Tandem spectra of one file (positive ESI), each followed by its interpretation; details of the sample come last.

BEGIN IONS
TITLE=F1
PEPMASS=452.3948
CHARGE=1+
89.060 100
133.086 74
134.089 5
151.097 7 C6H15O4+
177.112 11
195.123 4 C8H19O5+
239.149 77 C10H23O6+
240.153 9
END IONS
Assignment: [M+NH4]+ of C24H50O6; probably CCCCCCCCCCCCCCOCCOCCOCCOCCOCCO or a near isomer. Likely class: Organooxygen compounds. (p = 0.75). RT = 382 s.
Ranked candidates for C24H50O6 [M+NH4]+: CCCCCCCCCCCCCCOCCOCCOCCOCCOCCO 0.75; something else 0.25

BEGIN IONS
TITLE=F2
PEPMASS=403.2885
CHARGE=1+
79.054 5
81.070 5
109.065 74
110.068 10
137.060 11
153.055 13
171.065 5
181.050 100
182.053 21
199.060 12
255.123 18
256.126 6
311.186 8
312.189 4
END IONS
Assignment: Likely formula C21H36O6 ([M+NH4]+, ion C21H40NO6+). The selected precursor is its M+1 isotope peak. (p = 0.85). RT = 381 s

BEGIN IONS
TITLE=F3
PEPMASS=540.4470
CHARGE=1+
89.060 100
90.063 5
133.086 81
177.112 16
327.202 33 C14H31O8+
328.205 4
END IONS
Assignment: [M+NH4]+ of C28H58O8; a weak lead is CCCCCCCCCCCCCCOCCOCCOCCOCCOCCOCCOCCO or something close to it. Likely class: Organooxygen compounds. (p = 0.60). RT = 381 s.
Ranked candidates for C28H58O8 [M+NH4]+: CCCCCCCCCCCCCCOCCOCCOCCOCCOCCOCCOCCO 0.60; something else 0.40

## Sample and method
Organism: Homo sapiens
Mass spectrometer: Q Exactive
Study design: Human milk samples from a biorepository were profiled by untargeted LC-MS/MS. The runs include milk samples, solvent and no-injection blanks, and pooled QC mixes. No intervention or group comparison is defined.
Material: human milk
